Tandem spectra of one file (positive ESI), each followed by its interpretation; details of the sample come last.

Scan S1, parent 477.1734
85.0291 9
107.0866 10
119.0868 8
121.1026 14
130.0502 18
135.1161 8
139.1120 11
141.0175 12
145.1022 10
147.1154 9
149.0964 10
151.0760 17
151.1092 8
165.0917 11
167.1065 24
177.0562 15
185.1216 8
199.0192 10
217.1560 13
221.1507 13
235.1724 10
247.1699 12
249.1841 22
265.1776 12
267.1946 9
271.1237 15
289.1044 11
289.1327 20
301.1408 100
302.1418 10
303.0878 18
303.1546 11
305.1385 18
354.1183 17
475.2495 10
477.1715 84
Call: Best ion formula, uncertain: C22H30NaO10+. Observed at 3.9 min.
Peak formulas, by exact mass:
  85.0291 C4H5O2+
  107.0866 C8H11+
  135.1161 C10H15+
  139.1120 C9H15O+
  141.0175 C6H5O4+
  145.1022 C11H13+
  149.0964 C10H13O+
  151.0760 C9H11O2+
  151.1092 C8H16NaO+
  165.0917 C10H13O2+
  167.1065 C10H15O2+
  217.1560 C13H22NaO+
  221.1507 C12H22NaO2+
  247.1699 C16H23O2+
  265.1776 C14H26NaO3+
  289.1044 C14H18NaO5+
  301.1408 C16H22NaO4+
  303.0878 C16H15O6+
  305.1385 C17H21O5+
  477.1715 precursor

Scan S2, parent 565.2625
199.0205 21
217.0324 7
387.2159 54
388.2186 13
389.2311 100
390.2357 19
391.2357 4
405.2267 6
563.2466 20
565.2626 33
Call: Ion C27H42NaO11+, likely [M+Na]+ of C27H42O11; structure open. Observed at 4.0 min.
Peak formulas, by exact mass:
  217.0324 C6H10NaO7+
  389.2311 C21H34NaO5+
  565.2626 precursor
Candidates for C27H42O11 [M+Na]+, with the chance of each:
  Cortolone-3-glucuronide, CC12CC(OC3OC(C(=O)O)C(O)C(O)C3O)CCC1CCC1C2C(=O)CC2(C)C1CCC2(O)C(O)CO 46%
  CC12CCC(O)CC1CCC1C2C(O)CC2(C)C1CCC2(O)C(=O)COC1OC(C(=O)O)C(O)C(O)C1O 6%
  CC12CCC(OC3OC(C(=O)O)C(O)C(O)C3O)CC1CCC1C2C(O)CC2(C)C1CCC2(O)C(=O)CO 4%
  none of these 44%

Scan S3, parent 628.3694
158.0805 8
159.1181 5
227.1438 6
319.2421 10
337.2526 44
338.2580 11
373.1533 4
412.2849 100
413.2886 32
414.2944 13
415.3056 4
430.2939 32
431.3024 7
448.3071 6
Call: Composition C32H54NO11+; not identified further. Observed at 4.4 min.

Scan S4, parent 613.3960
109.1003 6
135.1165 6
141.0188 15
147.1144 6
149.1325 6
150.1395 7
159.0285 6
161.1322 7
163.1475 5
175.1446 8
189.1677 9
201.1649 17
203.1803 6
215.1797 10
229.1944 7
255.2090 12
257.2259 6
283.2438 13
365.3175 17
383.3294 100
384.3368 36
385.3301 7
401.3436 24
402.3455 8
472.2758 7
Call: Composition C33H57O10+; not identified further. A better scan would help confirm this. Observed at 5.2 min.

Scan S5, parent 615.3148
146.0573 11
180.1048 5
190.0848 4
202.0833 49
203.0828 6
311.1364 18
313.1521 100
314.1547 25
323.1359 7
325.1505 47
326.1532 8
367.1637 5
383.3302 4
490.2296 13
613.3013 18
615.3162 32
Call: Likely Urobilinogen, CCC1=C(C)C(Cc2[nH]c(Cc3[nH]c(CC4NC(=O)C(C)=C4CC)c(C)c3CCC(=O)O)c(CCC(=O)O)c2C)NC1=O (C33H44N4O6, [M+Na]+). Likely class: Tetrapyrroles and derivatives. Observed at 5.3 min.
Peak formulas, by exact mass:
  146.0573 C7H9NNaO+
  190.0848 C9H13NNaO2+
  325.1505 C14H21N4O5+
  367.1637 C19H24N2NaO4+
  615.3162 precursor
Candidates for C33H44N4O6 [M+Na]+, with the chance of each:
  Urobilinogen, CCC1=C(C)C(Cc2[nH]c(Cc3[nH]c(CC4NC(=O)C(C)=C4CC)c(C)c3CCC(=O)O)c(CCC(=O)O)c2C)NC1=O 71%
  CCC1=C(C)C(Cc2[nH]c(Cc3[nH]c(CC4NC(=O)C(CC)=C4C)c(C)c3CCC(=O)O)c(CCC(=O)O)c2C)NC1=O 8%
  none of these 21%

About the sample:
Source: Homo sapiens
Instrument: impact
Sample: clinical group: non-type 1 diabetes; method: C18 RP-UHPLC, positive mode, Bruker Maxis Impact; material: Urine
Dataset: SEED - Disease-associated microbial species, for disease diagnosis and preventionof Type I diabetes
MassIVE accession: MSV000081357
